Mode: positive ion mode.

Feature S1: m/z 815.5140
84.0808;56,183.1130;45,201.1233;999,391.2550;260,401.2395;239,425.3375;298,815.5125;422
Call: Composition C41H76NaO14+; not identified further. This ion alone may not settle the call. Retention 804 s.

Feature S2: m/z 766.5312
57.0701;52 C4H9+,71.0855;142 C5H11+,85.1012;76 C6H13+,87.0440;295 C4H7O2+,89.0597;999 C4H9O2+,121.0648;84 C8H9O+,131.0703;96 C6H11O3+,133.0859;787 C6H13O3+,147.0803;73 C10H11O+,165.0910;99 C10H13O2+,175.0963;59 C8H15O4+,177.1121;164 C8H17O4+,191.1068;51 C12H15O2+,247.2057;284 C17H27O+,273.2215;60 C19H29O+,291.2316;414 C19H31O2+,292.2351;52,335.2577;46 C21H35O3+
Call: [M+NH4]+ of C39H72O13; a weak lead is CCCCCCCCCc1ccc(OCCOCCOCCOCCOCCOCCOCCOCCOCCOCCOCCOCCO)cc1 or something close to it. Retention 805 s.
Candidates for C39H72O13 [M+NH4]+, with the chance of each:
- CCCCCCCCCc1ccc(OCCOCCOCCOCCOCCOCCOCCOCCOCCOCCOCCOCCO)cc1, p=0.33
- CCCCCCC(C)(C)c1ccc(OCCOCCOCCOCCOCCOCCOCCOCCOCCOCCOCCOCCO)cc1, p=0.04
- not listed, p=0.63

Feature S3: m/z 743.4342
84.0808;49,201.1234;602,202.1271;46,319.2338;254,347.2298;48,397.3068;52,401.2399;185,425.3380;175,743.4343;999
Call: Ion formula probably C37H68KO12+. This ion alone may not settle the call. Retention 805 s.

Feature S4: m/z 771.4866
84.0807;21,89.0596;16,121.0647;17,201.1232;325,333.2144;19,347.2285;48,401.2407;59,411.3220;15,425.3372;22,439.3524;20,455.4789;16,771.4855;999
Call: Composition C39H72NaO13+; not identified further. This ion alone may not settle the call. Retention 806 s.

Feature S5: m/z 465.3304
365.3132;442 C20H42N2NaO2+,366.3165;54,465.3299;999 C24H46N2NaO5+ (precursor)
Call: Ion formula probably C24H46N2NaO5+. This ion alone may not settle the call. Retention 807 s.

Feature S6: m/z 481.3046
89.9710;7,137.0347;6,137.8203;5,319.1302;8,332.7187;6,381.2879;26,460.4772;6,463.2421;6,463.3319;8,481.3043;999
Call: Ion formula probably C24H46KN2O5+. This ion alone may not settle the call. Retention 808 s.

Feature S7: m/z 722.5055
57.0701;54 C4H9+,71.0856;162 C5H11+,85.1012;92 C6H13+,87.0441;283 C4H7O2+,89.0597;999 C4H9O2+,121.0649;72 C8H9O+,131.0703;102 C6H11O3+,133.0860;848 C6H13O3+,147.0805;81 C10H11O+,165.0910;107 C10H13O2+,175.0964;52 C8H15O4+,177.1122;177 C8H17O4+,191.1070;52 C12H15O2+,209.1174;47 C12H17O3+,247.2057;253 C17H27O+,273.2213;65 C19H29O+,291.2318;459 C19H31O2+,335.2570;54 C21H35O3+
Call: [M+NH4]+ of C37H68O12; a weak lead is CCCCCCCCCc1ccc(OCCOCCOCCOCCOCCOCCOCCOCCOCCOCCOCCO)cc1 or something close to it. Class: Phenol ethers. Retention 808 s.
Candidates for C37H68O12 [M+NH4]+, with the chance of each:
- CCCCCCCCCc1ccc(OCCOCCOCCOCCOCCOCCOCCOCCOCCOCCOCCO)cc1, p=0.37
- CCCCCCC(C)(C)c1ccc(OCCOCCOCCOCCOCCOCCOCCOCCOCCOCCOCCO)cc1, p=0.11
- CCC(C)CCC(CC)c1ccc(OCCOCCOCCOCCOCCOCCOCCOCCOCCOCCOCCO)cc1, p=0.06
- not listed, p=0.46

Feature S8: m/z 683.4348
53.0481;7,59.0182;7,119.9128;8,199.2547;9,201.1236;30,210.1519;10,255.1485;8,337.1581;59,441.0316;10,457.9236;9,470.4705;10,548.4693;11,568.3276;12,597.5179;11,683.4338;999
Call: Composition C35H64NaO11+; not identified further. This ion alone may not settle the call. Retention 809 s.

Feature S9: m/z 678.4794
57.0701;57 C4H9+,71.0856;155 C5H11+,85.1011;109 C6H13+,87.0441;230 C4H7O2+,89.0597;999 C4H9O2+,121.0648;94 C8H9O+,131.0703;88 C6H11O3+,133.0859;825 C6H13O3+,147.0804;71 C10H11O+,165.0910;154 C10H13O2+,175.0964;62 C8H15O4+,177.1122;178 C8H17O4+,209.1175;42 C12H17O3+,247.2056;290 C17H27O+,273.2213;60 C19H29O+,291.2315;554 C19H31O2+,292.2357;58,335.2577;70 C21H35O3+
Call: [M+NH4]+ of C35H64O11; a weak lead is CCCCCCCCCc1ccc(OCCOCCOCCOCCOCCOCCOCCOCCOCCOCCO)cc1 or something close to it. Class: Phenol ethers. Retention 810 s.
Candidates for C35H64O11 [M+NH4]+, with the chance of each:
- CCCCCCCCCc1ccc(OCCOCCOCCOCCOCCOCCOCCOCCOCCOCCO)cc1, p=0.18
- CCCCCCC(C)(C)c1ccc(OCCOCCOCCOCCOCCOCCOCCOCCOCCOCCO)cc1, p=0.14
- CC(C)CC(C)CC(C)c1ccc(OCCOCCOCCOCCOCCOCCOCCOCCOCCOCCO)cc1, p=0.06
- not listed, p=0.62

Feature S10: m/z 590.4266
71.0855;120 C5H11+,85.1011;106 C6H13+,87.0440;151 C4H7O2+,89.0597;999,121.0648;179 C8H9O+,131.0703;73 C6H11O3+,133.0859;852,147.0806;77 C10H11O+,165.0909;286 C10H13O2+,177.1122;149,191.1067;62 C12H15O2+,209.1174;119 C12H17O3+,247.2053;274 C17H27O+,291.2317;640 C19H31O2+,292.2359;77,335.2579;66,447.2590;75 C22H39O9+,590.4189;75
Call: [M+NH4]+ of C31H56O9; a weak lead is CCCCCCCCCc1ccc(OCCOCCOCCOCCOCCOCCOCCOCCO)cc1 or something close to it. Class: Phenol ethers. Retention 815 s.
Candidates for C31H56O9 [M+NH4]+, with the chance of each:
- CCCCCCCCCc1ccc(OCCOCCOCCOCCOCCOCCOCCOCCO)cc1, p=0.30
- CCCCCCC(C)(C)c1ccc(OCCOCCOCCOCCOCCOCCOCCOCCO)cc1, p=0.20
- not listed, p=0.50

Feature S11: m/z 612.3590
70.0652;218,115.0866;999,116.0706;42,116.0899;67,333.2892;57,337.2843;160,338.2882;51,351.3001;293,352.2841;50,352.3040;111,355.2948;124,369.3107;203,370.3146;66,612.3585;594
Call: Low-mass fragments fit 115.0866 C5H11N2O+, 70.0652 C4H8N+. No confident formula. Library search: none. Retention 818 s.

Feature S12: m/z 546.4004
71.0855;191 C5H11+,85.1011;130 C6H13+,87.0439;92 C4H7O2+,89.0597;999,121.0647;281 C8H9O+,133.0859;831,147.0804;77 C10H11O+,165.0910;300 C10H13O2+,177.1121;155,209.1172;154 C12H17O3+,247.2054;304 C17H27O+,291.2317;591 C19H31O2+,292.2351;48,315.1802;51 C16H27O6+,335.2580;82,359.2063;63 C18H31O7+,403.2332;198 C20H35O8+,529.3740;63 C29H53O8+ (loss of NH3)
Call: [M+NH4]+ of C29H52O8; a weak lead is CCCCCCCCCc1ccc(OCCOCCOCCOCCOCCOCCOCCO)cc1 or something close to it. Class: Benzene and substituted derivatives. Retention 820 s.
Candidates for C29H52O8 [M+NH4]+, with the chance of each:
- CCCCCCCCCc1ccc(OCCOCCOCCOCCOCCOCCOCCO)cc1, p=0.22
- CCCCCCC(C)(C)c1ccc(OCCOCCOCCOCCOCCOCCOCCO)cc1, p=0.18
- not listed, p=0.60

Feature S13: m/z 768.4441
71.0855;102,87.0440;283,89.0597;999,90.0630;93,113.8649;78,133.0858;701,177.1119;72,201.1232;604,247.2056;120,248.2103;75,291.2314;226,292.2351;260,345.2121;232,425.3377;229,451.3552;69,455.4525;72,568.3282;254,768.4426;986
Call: Low-mass fragments fit 89.0597 C4H9O2+, 87.0440 C4H7O2+, 71.0855 C5H11+. No confident formula. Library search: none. Retention 820 s.

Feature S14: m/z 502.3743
57.0701;70 C4H9+,71.0856;197 C5H11+,85.1012;121 C6H13+,87.0440;93 C4H7O2+,89.0597;999,121.0648;389 C8H9O+,133.0859;881,147.0805;94 C10H11O+,165.0910;526 C10H13O2+,177.1122;169,209.1171;249 C12H17O3+,247.2055;273 C17H27O+,271.1540;83 C14H23O5+,291.2316;575,292.2353;60,359.2057;603 C18H31O7+,360.2104;60,485.3481;143 C27H49O7+ (loss of NH3)
Call: [M+NH4]+ of C27H48O7; a weak lead is CCCCCCCCCc1ccc(OCCOCCOCCOCCOCCOCCO)cc1 or something close to it. Class: Benzene and substituted derivatives. Retention 824 s.
Candidates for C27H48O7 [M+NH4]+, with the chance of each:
- CCCCCCC(C)(C)c1ccc(OCCOCCOCCOCCOCCOCCO)cc1, p=0.21
- CCCCCCCCCc1ccc(OCCOCCOCCOCCOCCOCCO)cc1, p=0.14
- not listed, p=0.65

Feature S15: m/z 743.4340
84.0808;16 C5H10N+,113.8701;11,183.1133;28 C9H15N2O2+,201.1235;216 C9H17N2O3+,319.2340;77 C14H31N4O4+,347.2285;9 C15H31N4O5+,401.2389;73 C18H33N4O6+,425.3382;70,452.0387;9,507.3314;10,543.4454;9,743.4341;999 C38H59N6O9+ (precursor)
Call: Ion formula probably C38H59N6O9+. Retention 826 s.

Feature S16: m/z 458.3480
71.0855;149 C5H11+,84.0807;43,85.1011;46 C6H13+,89.0597;559,121.0647;347 C8H9O+,133.0858;653,165.0910;510 C10H13O2+,177.1122;85,201.1237;103,209.1174;206 C12H17O3+,227.1280;41 C12H19O4+,247.2057;166 C17H27O+,271.1547;42 C14H23O5+,291.2315;311,315.1800;999 C16H27O6+,316.1835;115,417.3090;50,441.3212;133 C25H45O6+ (loss of NH3)
Call: [M+NH4]+ of C25H44O6; a weak lead is CCCCCCCCCc1ccc(OCCOCCOCCOCCOCCO)cc1 or something close to it. Class: Benzene and substituted derivatives. Retention 827 s.
Candidates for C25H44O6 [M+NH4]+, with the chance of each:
- CCCCCCC(C)(C)c1ccc(OCCOCCOCCOCCOCCO)cc1, p=0.28
- CCCCCCCCCc1ccc(OCCOCCOCCOCCOCCO)cc1, p=0.14
- not listed, p=0.58

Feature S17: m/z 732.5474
87.0441;115 C4H7O2+,89.0597;999 C4H9O2+,133.0860;742 C6H13O3+,177.1122;147 C8H17O4+,221.1388;50 C10H21O5+
Call: [M+NH4]+ of C36H74O13; a weak lead is CCCCCCCCCCCCOCCOCCOCCOCCOCCOCCOCCOCCOCCOCCOCCOCCO or something close to it. Class: Organooxygen compounds. Retention 832 s.
Candidates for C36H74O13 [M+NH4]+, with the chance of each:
- CCCCCCCCCCCCOCCOCCOCCOCCOCCOCCOCCOCCOCCOCCOCCOCCO, p=0.53
- not listed, p=0.47

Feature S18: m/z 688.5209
87.0441;98 C4H7O2+,89.0597;999 C4H9O2+,133.0860;847 C6H13O3+,177.1122;190 C8H17O4+,503.3065;49 C22H47O12+
Call: Likely formula C34H70O12 ([M+NH4]+, ion C34H74NO12+). Class: Organooxygen compounds. Retention 836 s.
Candidates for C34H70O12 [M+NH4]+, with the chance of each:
- CCCCCCCCCCCCOCCOCCOCCOCCOCCOCCOCCOCCOCCOCCOCCO, p=0.36
- CCCCCCCCCCC(C)OCCOCCOCCOCCOCCOCCOCCOCCOCCOCCOCCO (in silico), p=0.04
- not listed, p=0.60

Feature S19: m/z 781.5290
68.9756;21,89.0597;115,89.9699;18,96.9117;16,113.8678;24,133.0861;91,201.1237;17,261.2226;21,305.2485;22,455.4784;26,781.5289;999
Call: Low-mass fragments fit 133.0861 C6H13O3+, 89.0597 C4H9O2+. No confident formula. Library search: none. Retention 838 s.

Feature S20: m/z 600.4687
87.0440;49 C4H7O2+,89.0596;999 C4H9O2+,133.0859;839 C6H13O3+,177.1120;189 C8H17O4+,221.1381;49 C10H21O5+,415.2539;138 C18H39O10+
Call: [M+NH4]+ of C30H62O10; probably Polidocanol, CCCCCCCCCCCCOCCOCCOCCOCCOCCOCCOCCOCCOCCO or a near isomer. Class: Organooxygen compounds. Retention 840 s.
Candidates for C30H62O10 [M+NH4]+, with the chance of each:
- Polidocanol, CCCCCCCCCCCCOCCOCCOCCOCCOCCOCCOCCOCCOCCO, p=0.86
- not listed, p=0.14

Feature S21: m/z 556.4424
89.0597;999 C4H9O2+,133.0859;845 C6H13O3+,177.1121;225 C8H17O4+,283.1748;64 C12H27O7+,327.2011;54 C14H31O8+,371.2274;285 C16H35O9+
Call: [M+NH4]+ of C28H58O9; probably Octaethylene glycol monododecyl ether, CCCCCCCCCCCCOCCOCCOCCOCCOCCOCCOCCOCCO or a near isomer. Class: Organooxygen compounds. Retention 842 s.
Candidates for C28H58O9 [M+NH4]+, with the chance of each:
- Octaethylene glycol monododecyl ether, CCCCCCCCCCCCOCCOCCOCCOCCOCCOCCOCCOCCO, p=0.74
- not listed, p=0.26

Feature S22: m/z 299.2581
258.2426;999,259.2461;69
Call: Ion formula probably C18H35O3+. The call may need more than this one scan. Much of the strong signal is not assigned to this ion. Retention 847 s.

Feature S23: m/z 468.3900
84.0808;103,89.0596;999,97.1012;40 C7H13+,125.0961;87 C8H13O+,133.0858;843,171.1018;81 C9H15O3+,177.1122;216,189.1123;82 C9H17O4+,195.1228;94 C8H19O5+,227.1280;84 C12H19O4+,239.1490;80 C10H23O6+,283.1748;946 C12H27O7+,385.1785;91,386.1813;84,427.2825;123
Call: Likely formula C24H50O7 ([M+NH4]+, ion C24H54NO7+). Class: Organooxygen compounds. Retention 854 s.
Candidates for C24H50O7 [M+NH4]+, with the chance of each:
- Hexaethylene glycol monododecyl ether, CCCCCCCCCCCCOCCOCCOCCOCCOCCOCCO, p=0.38
- CCCCCCCCCCC(C)OCCOCCOCCOCCOCCOCCO (in silico), p=0.05
- not listed, p=0.57

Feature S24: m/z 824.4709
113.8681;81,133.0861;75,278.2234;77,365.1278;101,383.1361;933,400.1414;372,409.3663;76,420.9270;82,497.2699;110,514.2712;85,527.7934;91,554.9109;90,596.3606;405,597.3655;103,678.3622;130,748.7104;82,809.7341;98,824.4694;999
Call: Low-mass fragments fit 133.0861 C6H13O3+. No confident formula. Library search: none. Retention 856 s.

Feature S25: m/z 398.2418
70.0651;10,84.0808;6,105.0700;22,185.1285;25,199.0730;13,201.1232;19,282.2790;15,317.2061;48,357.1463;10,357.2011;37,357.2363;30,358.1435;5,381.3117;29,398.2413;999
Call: Low-mass fragments fit 105.0700 C8H9+, 84.0808 C5H10N+, 70.0651 C4H8N+. No confident formula. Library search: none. Retention 857 s.

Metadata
Organism or sample type: Micromonospora chokoriensis
Instrument: Q Exactive
Study design: Micromonospora chokoriensis strains were grown on A1 agar and extracted to look for desferrioxamine and ferrioxamine siderophores.
Extract: Bligh and Dyer extraction, lower layer, methanol reconstituted
Medium: A1 agar
Method: Q Exactive
Study: Micromonospora DesFerrioxamines
Tags: Micromonospora, Desferrioxamine, Ferrioxamine
MassIVE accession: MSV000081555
